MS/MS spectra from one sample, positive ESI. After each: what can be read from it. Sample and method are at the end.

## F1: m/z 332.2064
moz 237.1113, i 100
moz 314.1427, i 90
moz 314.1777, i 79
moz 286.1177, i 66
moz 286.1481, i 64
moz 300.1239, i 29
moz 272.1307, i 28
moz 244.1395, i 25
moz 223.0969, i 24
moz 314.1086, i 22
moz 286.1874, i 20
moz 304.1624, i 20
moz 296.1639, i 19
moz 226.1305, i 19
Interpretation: Tentative composition C16H30NO6+. This ion alone may not settle the call. Retention time: 5.8 min.

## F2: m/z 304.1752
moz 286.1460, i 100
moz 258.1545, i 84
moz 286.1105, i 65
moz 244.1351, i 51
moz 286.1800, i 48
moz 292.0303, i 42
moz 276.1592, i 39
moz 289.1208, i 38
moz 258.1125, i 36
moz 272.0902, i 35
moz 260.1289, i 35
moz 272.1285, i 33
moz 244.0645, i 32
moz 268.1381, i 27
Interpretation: Tentative composition C14H26NO6+. This ion alone may not settle the call. Retention time: 5.8 min.

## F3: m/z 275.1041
moz 275.1043, i 100, ion precursor
moz 137.0956, i 57, ion C9H13O+
moz 119.0850, i 35, ion C9H11+
moz 201.1116, i 30
moz 165.0905, i 18, ion C10H13O2+
moz 147.0799, i 10, ion C10H11O+
moz 183.1011, i 10, ion C10H15O3+
moz 257.0981, i 7
moz 229.1199, i 7
moz 215.1056, i 6
moz 101.0229, i 6, ion C4H5O3+
moz 155.1063, i 5, ion C9H15O2+
moz 95.0848, i 4, ion C7H11+
moz 257.1486, i 4
Interpretation: Tentative composition C14H20KO3+. This ion alone may not settle the call. Retention time: 5.9 min.

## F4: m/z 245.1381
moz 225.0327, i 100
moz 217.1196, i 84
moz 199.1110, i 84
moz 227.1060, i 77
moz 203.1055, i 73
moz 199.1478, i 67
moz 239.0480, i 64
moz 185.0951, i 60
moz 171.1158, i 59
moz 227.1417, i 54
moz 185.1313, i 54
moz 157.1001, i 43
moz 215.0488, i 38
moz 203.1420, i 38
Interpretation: Tentative composition C12H21O5+. This ion alone may not settle the call. Retention time: 6.1 min.

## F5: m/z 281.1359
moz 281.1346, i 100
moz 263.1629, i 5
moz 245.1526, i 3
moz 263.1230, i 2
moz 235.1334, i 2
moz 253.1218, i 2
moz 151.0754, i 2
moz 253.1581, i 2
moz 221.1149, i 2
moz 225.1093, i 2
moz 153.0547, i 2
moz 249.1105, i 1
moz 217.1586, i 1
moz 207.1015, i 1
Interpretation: The ion is C13H22NaO5+. This ion alone may not settle the call. Retention time: 6.2 min.

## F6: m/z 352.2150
moz 278.1775, i 100, ion C13H28NO3S+
moz 352.2129, i 10, ion precursor
moz 126.0213, i 7, ion C2H8NO3S+
moz 97.1007, i 2
moz 316.2625, i 2
moz 334.2052, i 1
moz 191.1791, i 1
Interpretation: Likely formula C16H33NO5S ([M+H]+, ion C16H34NO5S+). Retention time: 7.0 min.

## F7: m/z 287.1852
moz 153.1269, i 100, ion C10H17O+
moz 135.1164, i 97, ion C10H15+
moz 231.1578, i 60, ion C12H23O4+
moz 217.1425, i 55, ion C11H21O4+
moz 269.1529, i 48
moz 227.1418, i 28
moz 241.1572, i 28
moz 227.1060, i 25
moz 287.1830, i 23, ion precursor
moz 241.1204, i 22
moz 269.1145, i 21
moz 245.1519, i 20
moz 163.1112, i 18
moz 199.1107, i 17, ion C14H15O+
Interpretation: The ion is C15H27O5+. A better scan would help confirm this. Retention time: 7.1 min.

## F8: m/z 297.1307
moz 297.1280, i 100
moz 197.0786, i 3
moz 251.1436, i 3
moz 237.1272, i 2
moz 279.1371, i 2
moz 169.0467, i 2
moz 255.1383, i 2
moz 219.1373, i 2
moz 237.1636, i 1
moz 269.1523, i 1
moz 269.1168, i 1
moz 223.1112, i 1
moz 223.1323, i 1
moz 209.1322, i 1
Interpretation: Probably not a sample metabolite as such: calcium adduct ion, CaC13H25N2OS+. Retention time: 7.2 min.

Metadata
Source given for the study: environmental samples
MS platform: LTQ Orbitrap Elite
Run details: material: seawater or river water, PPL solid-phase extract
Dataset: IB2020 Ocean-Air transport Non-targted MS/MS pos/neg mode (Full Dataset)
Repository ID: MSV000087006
